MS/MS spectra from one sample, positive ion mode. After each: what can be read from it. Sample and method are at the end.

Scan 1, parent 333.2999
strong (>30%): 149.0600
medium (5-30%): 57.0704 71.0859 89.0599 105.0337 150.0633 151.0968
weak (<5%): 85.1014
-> C19H41O4+; most likely C19H40O4 as [M+H]+. No structure assigned. Eluted at 5.0 min.

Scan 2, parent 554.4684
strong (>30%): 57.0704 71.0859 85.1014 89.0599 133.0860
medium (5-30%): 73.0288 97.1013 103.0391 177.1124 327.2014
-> Fragments with one fitting formula: 103.0391 C4H7O3+, 97.1013 C7H13+, 89.0599 C4H9O2+, 85.1014 C6H13+, 73.0288 C3H5O2+, 71.0859 C5H11+, 57.0704 C4H9+. Possible markers: 89.0599 (polyethylene glycol unit). Eluted at 5.0 min.

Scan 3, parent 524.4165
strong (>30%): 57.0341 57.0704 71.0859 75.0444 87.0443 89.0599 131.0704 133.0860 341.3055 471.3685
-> Composition C27H58NO8+; not identified further. Class: Glycerolipids. A better scan would help confirm this. (p = 0.94). Eluted at 5.0 min.
Annotated peaks: 57.0341 = C3H5O+ | 57.0704 = C4H9+ | 71.0859 = C5H11+ | 75.0444 = C3H7O2+ | 87.0443 = C4H7O2+ | 131.0704 = C6H11O3+ | 471.3685 = C27H51O6+ (2 H2O + NH3 lost)

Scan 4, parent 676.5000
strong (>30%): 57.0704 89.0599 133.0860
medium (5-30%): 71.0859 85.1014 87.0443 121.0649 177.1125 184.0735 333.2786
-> Tentatively CCCCCCCCCCCCc1ccc(OCCOCCOCCOCCOCCOCCOCCOCCOCCO)cc1 or a related isomer (C36H66O10, [M+NH4]+). (p = 0.53). Eluted at 5.0 min.
Annotated peaks: 57.0704 = C4H9+ | 71.0859 = C5H11+ | 85.1014 = C6H13+ | 87.0443 = C4H7O2+ | 121.0649 = C8H9O+ | 184.0735 = C9H12O4+• | 333.2786 = C22H37O2+
Ranked candidates for C36H66O10 [M+NH4]+: CCCCCCCCCCCCc1ccc(OCCOCCOCCOCCOCCOCCOCCOCCOCCO)cc1, p=0.31 | not listed, p=0.69

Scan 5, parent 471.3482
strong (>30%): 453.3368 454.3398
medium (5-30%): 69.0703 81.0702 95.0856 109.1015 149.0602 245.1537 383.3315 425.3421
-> C30H47O4+; most likely C30H46O4 as [M+H]+. No structure assigned. Class: Prenol lipids. A better scan would help confirm this. (p = 0.81). Eluted at 5.0 min.
Annotated peaks: 69.0703 = C5H9+ | 81.0702 = C6H9+ | 95.0856 = C7H11+ | 109.1015 = C8H13+ | 149.0602 = C9H9O2+ | 245.1537 = C16H21O2+ | 383.3315 = C27H43O+ (C3H4O3 lost) | 425.3421 = C29H45O2+ (CH2O2 lost) | 453.3368 = C30H45O3+ (H2O lost)

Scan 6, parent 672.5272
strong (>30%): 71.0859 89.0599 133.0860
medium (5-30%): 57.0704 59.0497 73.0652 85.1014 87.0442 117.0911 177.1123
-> Tentatively CCCCCCCCCCCCCCOCCOCCOCCOCCOCCOCCOCCOCCOCCOCCO or a related isomer (C34H70O11, [M+NH4]+). (p = 0.59). Eluted at 5.0 min.
Annotated peaks: 57.0704 = C4H9+ | 59.0497 = C3H7O+ | 71.0859 = C5H11+ | 73.0652 = C4H9O+ | 85.1014 = C6H13+ | 87.0442 = C4H7O2+ | 89.0599 = C4H9O2+ | 117.0911 = C6H13O2+ | 133.0860 = C6H13O3+ | 177.1123 = C8H17O4+
Ranked candidates for C34H70O11 [M+NH4]+: CCCCCCCCCCCCCCOCCOCCOCCOCCOCCOCCOCCOCCOCCOCCO, p=0.59 | not listed, p=0.41

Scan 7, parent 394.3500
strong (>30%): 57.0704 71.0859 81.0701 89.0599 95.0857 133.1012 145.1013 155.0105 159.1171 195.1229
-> Fragments with one fitting formula: 159.1171 C12H15+, 145.1013 C11H13+, 133.1012 C10H13+, 95.0857 C7H11+, 89.0599 C4H9O2+, 81.0701 C6H9+, 71.0859 C5H11+, 57.0704 C4H9+. Possible markers: 89.0599 (polyethylene glycol unit). Eluted at 5.0 min.

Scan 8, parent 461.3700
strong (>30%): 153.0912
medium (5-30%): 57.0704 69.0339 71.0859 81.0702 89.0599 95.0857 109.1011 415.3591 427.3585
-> Fragments with one fitting formula: 109.1011 C8H13+, 95.0857 C7H11+, 89.0599 C4H9O2+, 81.0702 C6H9+, 71.0859 C5H11+, 69.0339 C4H5O+, 57.0704 C4H9+. Formula candidates: C23H49N4O5+, score 0.30. Eluted at 5.0 min.

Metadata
Sample origin: Homo sapiens
MS platform: Q Exactive
Study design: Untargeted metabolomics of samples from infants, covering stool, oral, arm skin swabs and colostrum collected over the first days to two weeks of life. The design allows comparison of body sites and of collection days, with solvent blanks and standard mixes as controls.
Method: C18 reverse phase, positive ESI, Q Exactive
Material: feces
Time: day 5
Extract: ethanol-water (9:1)
Repository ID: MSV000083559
